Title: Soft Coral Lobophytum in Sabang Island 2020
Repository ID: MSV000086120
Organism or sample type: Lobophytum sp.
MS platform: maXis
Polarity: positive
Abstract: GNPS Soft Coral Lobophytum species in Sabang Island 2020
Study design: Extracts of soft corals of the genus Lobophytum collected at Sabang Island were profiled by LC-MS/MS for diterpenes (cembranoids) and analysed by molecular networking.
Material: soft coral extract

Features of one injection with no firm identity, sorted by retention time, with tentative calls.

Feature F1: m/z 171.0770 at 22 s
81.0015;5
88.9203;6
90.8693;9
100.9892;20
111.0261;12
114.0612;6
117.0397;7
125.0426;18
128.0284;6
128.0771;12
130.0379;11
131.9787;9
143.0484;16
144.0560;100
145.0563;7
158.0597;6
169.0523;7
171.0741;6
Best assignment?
Not annotated.

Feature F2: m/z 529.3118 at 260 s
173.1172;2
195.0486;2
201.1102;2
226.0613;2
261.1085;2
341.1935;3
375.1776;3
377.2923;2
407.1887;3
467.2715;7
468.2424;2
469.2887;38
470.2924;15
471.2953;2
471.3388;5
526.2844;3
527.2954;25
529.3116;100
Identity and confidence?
Losses from the precursor: C2H4O2 to 469.2887. Low-mass fragments fit 173.1172 C9H17O3+.

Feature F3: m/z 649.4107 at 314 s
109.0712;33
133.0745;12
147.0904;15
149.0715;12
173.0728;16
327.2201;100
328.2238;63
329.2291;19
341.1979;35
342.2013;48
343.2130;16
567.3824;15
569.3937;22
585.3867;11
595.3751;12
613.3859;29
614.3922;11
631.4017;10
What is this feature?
Not annotated.

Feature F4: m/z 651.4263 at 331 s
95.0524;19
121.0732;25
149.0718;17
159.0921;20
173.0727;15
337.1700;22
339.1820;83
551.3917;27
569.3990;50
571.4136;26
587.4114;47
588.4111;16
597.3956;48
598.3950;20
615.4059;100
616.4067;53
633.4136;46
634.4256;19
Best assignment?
Losses from the precursor: H2O to 633.4136. Low-mass fragments fit 159.0921 C10H11N2+. Possible markers: 159.0921 (tryptophan immonium).

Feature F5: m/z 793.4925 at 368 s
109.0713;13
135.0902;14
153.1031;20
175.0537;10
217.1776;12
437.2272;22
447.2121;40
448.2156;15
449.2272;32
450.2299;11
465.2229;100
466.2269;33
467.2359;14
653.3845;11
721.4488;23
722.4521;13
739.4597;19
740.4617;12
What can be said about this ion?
Losses from the precursor: 3 H2O to 739.4597.

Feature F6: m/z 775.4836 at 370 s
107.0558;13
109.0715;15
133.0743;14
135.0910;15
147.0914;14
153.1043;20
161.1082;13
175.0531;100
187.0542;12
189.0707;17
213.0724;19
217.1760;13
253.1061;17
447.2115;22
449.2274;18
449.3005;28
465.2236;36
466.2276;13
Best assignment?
Low-mass fragments fit 147.0914 C9H11N2+.

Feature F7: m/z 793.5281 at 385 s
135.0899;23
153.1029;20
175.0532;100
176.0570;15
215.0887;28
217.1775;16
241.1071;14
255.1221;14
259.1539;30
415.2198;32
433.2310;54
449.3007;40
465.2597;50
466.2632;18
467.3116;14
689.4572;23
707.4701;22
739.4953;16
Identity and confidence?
Losses from the precursor: 3 H2O to 739.4953.

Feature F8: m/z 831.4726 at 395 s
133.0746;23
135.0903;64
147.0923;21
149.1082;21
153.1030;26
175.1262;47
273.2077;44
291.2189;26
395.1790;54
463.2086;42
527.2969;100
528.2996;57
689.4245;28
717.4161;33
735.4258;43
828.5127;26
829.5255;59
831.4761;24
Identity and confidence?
Unknown.

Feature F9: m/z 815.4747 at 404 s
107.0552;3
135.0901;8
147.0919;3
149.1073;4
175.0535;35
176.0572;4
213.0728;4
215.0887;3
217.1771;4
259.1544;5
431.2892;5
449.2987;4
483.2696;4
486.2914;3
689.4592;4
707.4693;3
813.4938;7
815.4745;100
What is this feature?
Low-mass fragments fit 149.1073 C9H13N2+, 147.0919 C9H11N2+.

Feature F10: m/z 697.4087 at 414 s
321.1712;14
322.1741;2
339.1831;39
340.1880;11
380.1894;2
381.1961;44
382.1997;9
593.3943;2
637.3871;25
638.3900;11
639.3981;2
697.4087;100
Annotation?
Losses from the precursor: C2H4O2 to 637.3871. Ion formula probably C42H58NaO7+. This ion alone may not settle the call.

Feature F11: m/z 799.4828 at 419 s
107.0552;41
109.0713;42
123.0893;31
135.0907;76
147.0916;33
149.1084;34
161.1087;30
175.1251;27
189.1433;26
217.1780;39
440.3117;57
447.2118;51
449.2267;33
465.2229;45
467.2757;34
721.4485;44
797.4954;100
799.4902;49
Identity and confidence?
Low-mass fragments fit 147.0916 C9H11N2+.

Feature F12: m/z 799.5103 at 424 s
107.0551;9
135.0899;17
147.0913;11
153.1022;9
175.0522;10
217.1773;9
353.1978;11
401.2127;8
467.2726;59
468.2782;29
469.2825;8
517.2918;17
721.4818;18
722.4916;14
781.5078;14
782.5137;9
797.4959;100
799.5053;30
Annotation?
Low-mass fragments fit 153.1022 C8H13N2O+, 147.0913 C9H11N2+.

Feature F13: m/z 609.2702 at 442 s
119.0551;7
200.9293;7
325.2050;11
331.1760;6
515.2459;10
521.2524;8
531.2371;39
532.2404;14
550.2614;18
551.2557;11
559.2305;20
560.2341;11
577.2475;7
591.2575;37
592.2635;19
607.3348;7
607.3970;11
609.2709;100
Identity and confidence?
Losses from the precursor: H2O to 591.2575. Ion formula probably C34H41O10+.

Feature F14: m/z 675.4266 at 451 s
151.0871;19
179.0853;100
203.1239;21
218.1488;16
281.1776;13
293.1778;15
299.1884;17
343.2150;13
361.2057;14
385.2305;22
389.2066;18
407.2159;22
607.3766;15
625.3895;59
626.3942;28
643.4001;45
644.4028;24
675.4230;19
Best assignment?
Losses from the precursor: CH4O to 643.4001. Low-mass fragments fit 151.0871 C8H11N2O+.

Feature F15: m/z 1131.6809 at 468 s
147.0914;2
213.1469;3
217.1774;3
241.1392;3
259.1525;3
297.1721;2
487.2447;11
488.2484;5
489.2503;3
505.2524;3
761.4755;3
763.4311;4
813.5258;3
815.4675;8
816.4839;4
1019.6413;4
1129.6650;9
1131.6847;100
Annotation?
Low-mass fragments fit 147.0914 C9H11N2+.
